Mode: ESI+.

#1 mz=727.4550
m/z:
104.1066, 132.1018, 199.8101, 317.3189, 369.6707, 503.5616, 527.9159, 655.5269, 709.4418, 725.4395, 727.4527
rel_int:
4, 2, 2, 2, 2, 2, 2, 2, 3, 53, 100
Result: Tentative composition C41H63N2O9+. This scan alone may not settle the call. Retention time: 5.7 min.

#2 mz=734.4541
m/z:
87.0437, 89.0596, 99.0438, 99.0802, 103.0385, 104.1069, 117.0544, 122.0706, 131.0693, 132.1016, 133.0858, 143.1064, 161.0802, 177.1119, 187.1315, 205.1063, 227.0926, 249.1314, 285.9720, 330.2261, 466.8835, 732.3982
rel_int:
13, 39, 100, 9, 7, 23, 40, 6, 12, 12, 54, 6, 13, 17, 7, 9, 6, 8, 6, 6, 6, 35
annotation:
C4H7O2+, C4H9O2+, C5H7O2+, C6H11O+, C4H7O3+, -, C5H9O3+, -, C6H11O3+, -, -, C8H15O2+, C7H13O4+, C8H17O4+, -, C9H17O5+, -, -, -, C17H32NO5+, -, -
Result: Composition C33H68NO16+; not identified further. This scan alone may not settle the call. (p = 0.93). Retention time: 5.5 min.

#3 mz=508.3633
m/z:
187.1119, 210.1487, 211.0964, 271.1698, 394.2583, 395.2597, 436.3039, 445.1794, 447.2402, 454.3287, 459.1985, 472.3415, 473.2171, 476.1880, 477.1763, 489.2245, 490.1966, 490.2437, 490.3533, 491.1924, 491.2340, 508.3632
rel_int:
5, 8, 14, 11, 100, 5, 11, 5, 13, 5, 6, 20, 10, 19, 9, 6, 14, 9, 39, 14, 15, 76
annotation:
C13H15O+, C12H20NO2+, C11H15O4+, C18H23O2+, C22H36NO5+, -, C25H42NO5+ (loss of C4H8O), -, -, -, -, C29H46NO4+ (loss of 2 H2O), -, -, -, -, -, -, C29H48NO5+ (loss of H2O), -, -, C29H50NO6+ precursor
Result: Tentative composition C29H50NO6+. (p = 0.81). Retention time: 5.6 min.
Candidates for C29H49NO6 [M+H]+, with the chance of each: 0.08 CCC1C(O)C2C(CC(O)C3(C)C(C(C)CCC(=O)NCCC(=O)O)CCC23)C2(C)CCC(O)CC12; 0.04 CC(C)OC(=O)CNC(=O)CCC(C)C1CCC2C3C(O)CC4CC(O)CCC4(C)C3CC(O)C12C; 0.88 not listed

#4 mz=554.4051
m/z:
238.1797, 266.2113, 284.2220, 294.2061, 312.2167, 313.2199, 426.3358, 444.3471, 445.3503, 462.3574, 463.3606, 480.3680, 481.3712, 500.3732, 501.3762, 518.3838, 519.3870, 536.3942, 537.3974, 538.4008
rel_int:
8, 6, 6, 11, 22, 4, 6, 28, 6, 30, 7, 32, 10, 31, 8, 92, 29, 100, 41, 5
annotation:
C14H24NO2+, C16H28NO2+, C16H30NO3+, C17H28NO3+, C17H30NO4+, -, C28H44NO2+, C28H46NO3+, -, C28H48NO4+ (loss of C3H8O3), -, C28H50NO5+ (loss of C3H6O2), -, C31H50NO4+ (loss of 3 H2O), -, C31H52NO5+ (loss of 2 H2O), -, C31H54NO6+ (loss of H2O), -, -
Result: Likely formula C31H55NO7 ([M+H]+, ion C31H56NO7+). (p = 0.73). Retention time: 5.7 min.

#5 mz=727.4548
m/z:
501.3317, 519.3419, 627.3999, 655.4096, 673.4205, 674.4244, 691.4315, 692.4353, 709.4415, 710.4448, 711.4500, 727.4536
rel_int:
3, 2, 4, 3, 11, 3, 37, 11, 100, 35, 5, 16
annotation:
-, -, -, -, C41H57N2O6+ (loss of 3 H2O), -, C41H59N2O7+ (loss of 2 H2O), -, C41H61N2O8+ (loss of H2O), -, -, C41H63N2O9+ precursor
Result: Likely formula C41H62N2O9 ([M+H]+, ion C41H63N2O9+). (p = 0.76). Retention time: 5.6 min.

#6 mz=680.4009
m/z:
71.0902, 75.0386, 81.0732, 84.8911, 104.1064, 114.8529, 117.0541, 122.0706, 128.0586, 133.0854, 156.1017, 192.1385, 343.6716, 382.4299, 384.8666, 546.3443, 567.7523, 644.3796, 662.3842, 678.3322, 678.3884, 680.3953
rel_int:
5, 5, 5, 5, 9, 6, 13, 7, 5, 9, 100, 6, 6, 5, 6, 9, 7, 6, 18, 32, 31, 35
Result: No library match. No formula scored well. Small ions: 156.1017 C8H14NO2+, 122.0706 C6H8N3+, 117.0541 C5H9O3+, 104.1064 C5H14NO+. Retention time: 5.6 min.

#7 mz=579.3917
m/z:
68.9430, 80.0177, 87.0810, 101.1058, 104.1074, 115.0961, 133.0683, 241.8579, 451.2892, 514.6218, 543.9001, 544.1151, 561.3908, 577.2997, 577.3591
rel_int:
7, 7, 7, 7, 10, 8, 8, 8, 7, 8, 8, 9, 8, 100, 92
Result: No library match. No formula scored well. Small ions: 104.1074 C5H14NO+, 87.0810 C5H11O+. Retention time: 5.7 min.

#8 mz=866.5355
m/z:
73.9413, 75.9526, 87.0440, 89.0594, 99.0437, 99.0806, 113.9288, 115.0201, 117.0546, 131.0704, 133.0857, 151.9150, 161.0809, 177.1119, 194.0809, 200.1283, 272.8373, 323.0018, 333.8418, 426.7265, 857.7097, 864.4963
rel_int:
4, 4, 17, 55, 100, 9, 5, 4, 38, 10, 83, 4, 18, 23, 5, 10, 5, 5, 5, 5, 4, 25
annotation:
-, -, C4H7O2+, C4H9O2+, C5H7O2+, C6H11O+, -, -, C5H9O3+, C6H11O3+, -, -, C7H13O4+, C8H17O4+, C10H12NO3+, C10H18NO3+, -, C13H7O10+, -, -, -, -
Result: Likely formula C39H76O19 ([M+NH4]+, ion C39H80NO19+). (p = 0.81). Retention time: 5.6 min.

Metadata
Source: Ostreopsis
MS platform: LTQ Orbitrap Elite
Preparation in this study: Culture supernatant extracted by solid phase extraction on PPL at pH 2 or pH 8, eluted with methanol; LC-MS/MS on LTQ Orbitrap Elite, HCD 25 fragmentation in some runs.
Method: HCD 25 fragmentation
Material: culture supernatant
Extract: PPL solid phase extraction at pH 2
Dataset: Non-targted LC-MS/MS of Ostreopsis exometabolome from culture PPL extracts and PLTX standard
